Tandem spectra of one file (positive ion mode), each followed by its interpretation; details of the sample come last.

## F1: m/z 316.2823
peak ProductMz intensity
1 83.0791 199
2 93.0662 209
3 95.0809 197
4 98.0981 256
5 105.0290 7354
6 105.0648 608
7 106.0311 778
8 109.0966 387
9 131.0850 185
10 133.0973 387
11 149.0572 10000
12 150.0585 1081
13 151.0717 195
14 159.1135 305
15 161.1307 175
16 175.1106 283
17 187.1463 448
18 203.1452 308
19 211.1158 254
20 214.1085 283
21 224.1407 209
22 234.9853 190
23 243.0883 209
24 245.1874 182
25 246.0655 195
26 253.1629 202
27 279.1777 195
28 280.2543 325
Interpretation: Best ion formula, uncertain: C18H38NO3+. A better scan would help confirm this. Much of the strong signal is not assigned to this ion. RT 6.1 min.

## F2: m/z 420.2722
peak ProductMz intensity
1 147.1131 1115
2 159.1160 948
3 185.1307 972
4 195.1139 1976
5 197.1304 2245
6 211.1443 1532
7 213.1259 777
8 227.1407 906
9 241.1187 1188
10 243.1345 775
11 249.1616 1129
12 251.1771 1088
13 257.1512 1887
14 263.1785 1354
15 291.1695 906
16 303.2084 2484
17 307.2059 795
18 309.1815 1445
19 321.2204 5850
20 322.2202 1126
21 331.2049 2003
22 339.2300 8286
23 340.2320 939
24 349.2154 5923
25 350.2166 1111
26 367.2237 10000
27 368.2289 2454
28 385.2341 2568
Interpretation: Ion formula C24H38NO5+; adduct and structure open. A better scan would help confirm this. RT 5.1 min.

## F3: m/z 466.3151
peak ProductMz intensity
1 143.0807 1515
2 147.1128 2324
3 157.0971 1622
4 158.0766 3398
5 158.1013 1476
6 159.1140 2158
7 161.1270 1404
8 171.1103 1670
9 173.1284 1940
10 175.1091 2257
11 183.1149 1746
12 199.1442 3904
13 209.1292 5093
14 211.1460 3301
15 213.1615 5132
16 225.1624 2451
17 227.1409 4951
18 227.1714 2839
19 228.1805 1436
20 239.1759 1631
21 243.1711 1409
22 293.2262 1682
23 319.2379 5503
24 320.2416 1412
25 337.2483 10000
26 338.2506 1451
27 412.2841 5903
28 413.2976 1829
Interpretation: Ion formula C26H44NO6+; adduct and structure open. Much of the strong signal is not assigned to this ion. RT 5.0 min.

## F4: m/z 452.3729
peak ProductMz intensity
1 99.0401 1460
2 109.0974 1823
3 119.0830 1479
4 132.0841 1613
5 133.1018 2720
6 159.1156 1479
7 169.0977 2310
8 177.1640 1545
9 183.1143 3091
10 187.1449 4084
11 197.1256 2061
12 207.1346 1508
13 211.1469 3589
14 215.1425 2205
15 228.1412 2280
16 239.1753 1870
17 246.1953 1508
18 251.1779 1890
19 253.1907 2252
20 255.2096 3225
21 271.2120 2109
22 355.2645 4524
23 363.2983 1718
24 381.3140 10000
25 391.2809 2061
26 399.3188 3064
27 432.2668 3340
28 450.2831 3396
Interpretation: Best ion formula, uncertain: C27H50NO4+. Much of the strong signal is not assigned to this ion. RT 5.8 min.

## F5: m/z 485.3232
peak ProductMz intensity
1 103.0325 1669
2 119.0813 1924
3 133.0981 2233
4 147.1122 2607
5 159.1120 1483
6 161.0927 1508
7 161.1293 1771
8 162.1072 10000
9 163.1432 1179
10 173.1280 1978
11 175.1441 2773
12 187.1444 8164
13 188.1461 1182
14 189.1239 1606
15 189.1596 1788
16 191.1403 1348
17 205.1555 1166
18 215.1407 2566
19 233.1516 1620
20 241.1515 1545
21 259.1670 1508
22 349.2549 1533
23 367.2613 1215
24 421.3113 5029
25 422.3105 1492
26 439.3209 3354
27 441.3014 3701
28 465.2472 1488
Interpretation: Ion formula C30H45O5+; adduct and structure open. A better scan would help confirm this. Much of the strong signal is not assigned to this ion. RT 5.8 min.

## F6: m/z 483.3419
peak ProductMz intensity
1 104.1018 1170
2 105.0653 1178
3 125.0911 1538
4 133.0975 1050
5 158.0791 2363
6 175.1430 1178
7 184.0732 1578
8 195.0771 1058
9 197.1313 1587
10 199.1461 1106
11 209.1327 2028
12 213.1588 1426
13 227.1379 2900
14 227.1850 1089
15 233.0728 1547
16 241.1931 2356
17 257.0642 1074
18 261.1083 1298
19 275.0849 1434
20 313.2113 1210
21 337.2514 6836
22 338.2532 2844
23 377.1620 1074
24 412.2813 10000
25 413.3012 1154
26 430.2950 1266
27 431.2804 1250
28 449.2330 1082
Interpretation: [M+NH4]+ of C26H43NO6; probably glycocholic acid, CC(CCC(=O)NCC(=O)O)C1CCC2C3C(O)CC4CC(O)CCC4(C)C3CC(O)C12C or a near isomer. (p = 0.88). RT 5.0 min.
Structure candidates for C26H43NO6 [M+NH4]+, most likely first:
  glycocholic acid, CC(CCC(=O)NCC(=O)O)C1CCC2C3C(O)CC4CC(O)CCC4(C)C3CC(O)C12C, p=0.26
  CC(CCC(=O)NCC(=O)O)C1CCC2C3CC(O)C4CC(O)CCC4(C)C3CC(O)C12C, p=0.09
  CC(CCC(=O)NCC(=O)O)C1CCC2C3CC(O)C4C(O)CCCC4(C)C3CC(O)C12C, p=0.08
  CC(CCC(=O)NCOC=O)C1CCC2C3C(O)CC4CC(O)CCC4(C)C3CC(O)C12C, p=0.07
  glycohyocholic acid, CC(CCC(=O)NCC(=O)O)C1CCC2C3C(O)C(O)C4CC(O)CCC4(C)C3CCC12C, p=0.05
  not listed, p=0.45
Peak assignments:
  430.2950 C26H40NO4+ (loss of 2 H2O + NH3)
  413.3012 C22H41N2O5+ (loss of C4H6O)
  337.2514 C24H33O+
  313.2113 C16H29N2O4+
  261.1083 C10H17N2O6+
  227.1379 C11H19N2O3+
  213.1588 C11H21N2O2+
  209.1327 C16H17+
  197.1313 C15H17+
  184.0732 C9H12O4+•
  175.1430 C8H19N2O2+
  133.0975 C5H13N2O2+
  105.0653 C3H9N2O2+

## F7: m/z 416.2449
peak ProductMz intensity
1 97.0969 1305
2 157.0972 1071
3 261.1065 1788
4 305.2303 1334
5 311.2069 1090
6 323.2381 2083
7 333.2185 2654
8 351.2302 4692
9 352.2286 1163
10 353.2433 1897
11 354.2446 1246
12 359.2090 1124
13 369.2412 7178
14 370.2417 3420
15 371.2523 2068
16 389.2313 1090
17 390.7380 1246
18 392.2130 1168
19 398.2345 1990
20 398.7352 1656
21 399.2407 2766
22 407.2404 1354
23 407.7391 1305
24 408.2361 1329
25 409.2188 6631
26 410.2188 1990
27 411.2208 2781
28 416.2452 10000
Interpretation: Neutral losses: H2O to 398.2345, CH2O2 + H2O to 352.2286. RT 5.2 min.

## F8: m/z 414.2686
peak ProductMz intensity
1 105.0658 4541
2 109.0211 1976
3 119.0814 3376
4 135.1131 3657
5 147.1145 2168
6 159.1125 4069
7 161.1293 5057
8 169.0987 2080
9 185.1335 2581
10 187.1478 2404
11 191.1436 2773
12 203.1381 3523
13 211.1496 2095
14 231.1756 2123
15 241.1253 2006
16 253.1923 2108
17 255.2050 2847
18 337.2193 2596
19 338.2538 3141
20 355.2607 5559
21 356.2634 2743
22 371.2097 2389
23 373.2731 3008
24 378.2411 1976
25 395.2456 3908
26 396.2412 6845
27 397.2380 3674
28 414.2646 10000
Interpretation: Fragments with one fitting formula: 159.1125 C7H15N2O2+, 119.0814 C4H11N2O2+, 105.0658 C3H9N2O2+. RT 5.9 min.

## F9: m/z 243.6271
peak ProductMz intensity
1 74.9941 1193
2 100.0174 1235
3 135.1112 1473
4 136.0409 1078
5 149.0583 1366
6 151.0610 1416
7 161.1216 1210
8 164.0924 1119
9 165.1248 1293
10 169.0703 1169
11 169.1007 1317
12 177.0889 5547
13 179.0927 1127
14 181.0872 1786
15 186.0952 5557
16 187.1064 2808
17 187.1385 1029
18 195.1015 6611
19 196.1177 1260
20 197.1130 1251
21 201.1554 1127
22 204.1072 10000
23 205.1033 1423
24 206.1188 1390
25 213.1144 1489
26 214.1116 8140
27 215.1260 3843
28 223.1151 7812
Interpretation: Not annotated. RT 6.1 min.

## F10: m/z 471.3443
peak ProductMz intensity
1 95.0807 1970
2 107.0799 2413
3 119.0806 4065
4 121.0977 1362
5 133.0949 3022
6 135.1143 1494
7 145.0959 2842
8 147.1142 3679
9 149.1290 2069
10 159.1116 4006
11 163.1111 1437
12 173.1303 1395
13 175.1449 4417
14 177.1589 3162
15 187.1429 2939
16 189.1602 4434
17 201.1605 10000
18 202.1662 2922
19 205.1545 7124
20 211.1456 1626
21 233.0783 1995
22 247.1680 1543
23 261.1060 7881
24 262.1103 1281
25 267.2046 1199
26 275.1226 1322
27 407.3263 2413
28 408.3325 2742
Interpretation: Ion formula C30H47O4+; adduct and structure open. Much of the strong signal is not assigned to this ion. RT 6.0 min.

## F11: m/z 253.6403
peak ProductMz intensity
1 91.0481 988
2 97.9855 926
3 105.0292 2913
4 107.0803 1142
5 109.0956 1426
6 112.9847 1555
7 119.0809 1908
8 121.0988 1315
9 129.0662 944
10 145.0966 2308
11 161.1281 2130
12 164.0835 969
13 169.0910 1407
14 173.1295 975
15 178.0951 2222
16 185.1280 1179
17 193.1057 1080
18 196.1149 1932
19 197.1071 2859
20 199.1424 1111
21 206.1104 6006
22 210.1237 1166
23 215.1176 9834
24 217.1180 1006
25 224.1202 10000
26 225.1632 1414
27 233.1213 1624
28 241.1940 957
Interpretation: Unknown. RT 5.9 min.

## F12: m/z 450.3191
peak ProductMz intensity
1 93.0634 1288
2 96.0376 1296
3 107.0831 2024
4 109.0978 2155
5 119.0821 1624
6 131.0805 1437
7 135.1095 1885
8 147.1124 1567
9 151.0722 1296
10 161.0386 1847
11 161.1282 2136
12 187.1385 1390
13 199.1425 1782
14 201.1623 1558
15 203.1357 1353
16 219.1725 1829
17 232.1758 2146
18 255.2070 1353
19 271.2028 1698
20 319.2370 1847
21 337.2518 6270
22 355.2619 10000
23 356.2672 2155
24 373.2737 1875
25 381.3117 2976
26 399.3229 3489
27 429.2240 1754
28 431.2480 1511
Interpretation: Ion formula C26H44NO5+; adduct and structure open. Much of the strong signal is not assigned to this ion. RT 5.9 min.

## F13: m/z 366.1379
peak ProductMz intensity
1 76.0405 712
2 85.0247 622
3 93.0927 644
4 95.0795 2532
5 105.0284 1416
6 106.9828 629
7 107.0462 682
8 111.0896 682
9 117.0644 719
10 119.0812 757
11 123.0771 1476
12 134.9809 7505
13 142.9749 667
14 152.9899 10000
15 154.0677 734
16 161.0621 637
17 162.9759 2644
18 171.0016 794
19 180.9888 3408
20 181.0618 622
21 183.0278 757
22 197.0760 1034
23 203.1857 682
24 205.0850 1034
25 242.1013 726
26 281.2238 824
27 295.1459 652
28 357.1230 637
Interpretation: Fragments with one fitting formula: 119.0812 C4H11N2O2+. RT 6.0 min.

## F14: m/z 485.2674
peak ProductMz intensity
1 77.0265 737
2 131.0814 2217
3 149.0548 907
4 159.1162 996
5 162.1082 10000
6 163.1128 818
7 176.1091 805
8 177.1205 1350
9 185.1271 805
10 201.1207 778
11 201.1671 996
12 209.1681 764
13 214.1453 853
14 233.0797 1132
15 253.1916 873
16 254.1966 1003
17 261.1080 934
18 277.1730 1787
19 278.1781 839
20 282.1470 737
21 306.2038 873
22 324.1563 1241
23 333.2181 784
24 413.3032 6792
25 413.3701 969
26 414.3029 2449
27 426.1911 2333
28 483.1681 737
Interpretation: Fragments with one fitting formula: 159.1162 C12H15+, 131.0814 C5H11N2O2+. RT 5.7 min.

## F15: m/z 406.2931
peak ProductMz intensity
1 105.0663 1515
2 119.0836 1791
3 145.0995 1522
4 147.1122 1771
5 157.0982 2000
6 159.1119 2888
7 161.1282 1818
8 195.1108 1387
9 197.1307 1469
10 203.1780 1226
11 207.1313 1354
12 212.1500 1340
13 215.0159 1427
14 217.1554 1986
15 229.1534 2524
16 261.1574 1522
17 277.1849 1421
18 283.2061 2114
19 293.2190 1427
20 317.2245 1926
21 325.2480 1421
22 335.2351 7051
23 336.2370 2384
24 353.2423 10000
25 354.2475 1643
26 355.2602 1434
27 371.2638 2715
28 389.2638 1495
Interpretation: Ion C24H40NO4+, likely [M+NH4]+ of C24H36O4; structure open. Much of the strong signal is not assigned to this ion. RT 6.0 min.

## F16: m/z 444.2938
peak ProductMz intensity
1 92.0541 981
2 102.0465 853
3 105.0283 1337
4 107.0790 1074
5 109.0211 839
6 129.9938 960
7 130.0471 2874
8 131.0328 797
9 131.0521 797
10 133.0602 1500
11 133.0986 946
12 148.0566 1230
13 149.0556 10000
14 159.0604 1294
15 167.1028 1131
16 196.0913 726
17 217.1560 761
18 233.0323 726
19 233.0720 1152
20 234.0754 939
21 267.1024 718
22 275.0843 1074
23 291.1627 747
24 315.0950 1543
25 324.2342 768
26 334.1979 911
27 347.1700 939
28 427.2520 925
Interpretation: Best ion formula, uncertain: C23H42NO7+. Much of the strong signal is not assigned to this ion. RT 5.3 min.

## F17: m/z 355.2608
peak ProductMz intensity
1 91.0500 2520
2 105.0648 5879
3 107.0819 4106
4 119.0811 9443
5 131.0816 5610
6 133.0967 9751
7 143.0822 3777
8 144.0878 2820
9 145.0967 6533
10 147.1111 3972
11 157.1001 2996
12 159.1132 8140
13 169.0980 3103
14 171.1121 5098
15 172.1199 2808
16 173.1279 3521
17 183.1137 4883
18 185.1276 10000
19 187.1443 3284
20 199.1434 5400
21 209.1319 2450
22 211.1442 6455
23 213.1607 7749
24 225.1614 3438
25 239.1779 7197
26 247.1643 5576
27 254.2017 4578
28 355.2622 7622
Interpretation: Fragments with one fitting formula: 157.1001 C12H13+, 145.0967 C6H13N2O2+, 133.0967 C5H13N2O2+, 119.0811 C4H11N2O2+, 105.0648 C3H9N2O2+. RT 5.5 min.

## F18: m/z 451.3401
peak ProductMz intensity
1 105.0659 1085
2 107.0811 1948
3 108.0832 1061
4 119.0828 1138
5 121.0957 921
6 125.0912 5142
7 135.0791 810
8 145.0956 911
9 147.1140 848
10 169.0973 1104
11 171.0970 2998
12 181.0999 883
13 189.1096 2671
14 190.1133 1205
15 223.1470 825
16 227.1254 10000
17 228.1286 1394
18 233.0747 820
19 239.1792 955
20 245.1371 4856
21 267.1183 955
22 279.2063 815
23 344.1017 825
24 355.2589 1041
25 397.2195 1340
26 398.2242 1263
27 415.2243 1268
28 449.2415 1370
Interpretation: Fragments with one fitting formula: 107.0811 C3H11N2O2+, 105.0659 C3H9N2O2+. RT 5.1 min.

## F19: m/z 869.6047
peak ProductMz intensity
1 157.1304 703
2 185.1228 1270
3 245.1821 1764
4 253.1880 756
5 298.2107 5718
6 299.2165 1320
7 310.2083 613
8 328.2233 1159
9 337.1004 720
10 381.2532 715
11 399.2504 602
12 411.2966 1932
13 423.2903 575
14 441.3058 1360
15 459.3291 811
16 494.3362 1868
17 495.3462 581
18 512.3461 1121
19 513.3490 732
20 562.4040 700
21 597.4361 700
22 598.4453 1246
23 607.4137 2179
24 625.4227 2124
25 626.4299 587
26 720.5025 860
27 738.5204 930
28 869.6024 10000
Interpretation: Ion C43H81N8O10+, likely [M+H]+ of C43H80N8O10; structure open. Class: Carboxylic acids and derivatives. (p = 0.83). RT 5.6 min.
Peak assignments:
  869.6024 C43H81N8O10+ precursor
  626.4299 C28H60N5O10+
  625.4227 C26H57N8O9+
  597.4361 C34H61O8+
  495.3462 C21H47N6O7+
  494.3362 C27H46N2O6+•
  381.2532 C24H33N2O2+
  310.2083 C11H28N5O5+
  298.2107 C15H28N3O3+
  253.1880 C10H21N8+
  245.1821 C8H21N8O+

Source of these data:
Species: Homo sapiens
Acquired on: maXis
Study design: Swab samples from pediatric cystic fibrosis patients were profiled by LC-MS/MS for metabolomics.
Clinical group: pediatric cystic fibrosis
Method: maXis LC-MS/MS
Project: Pediatric CF samples
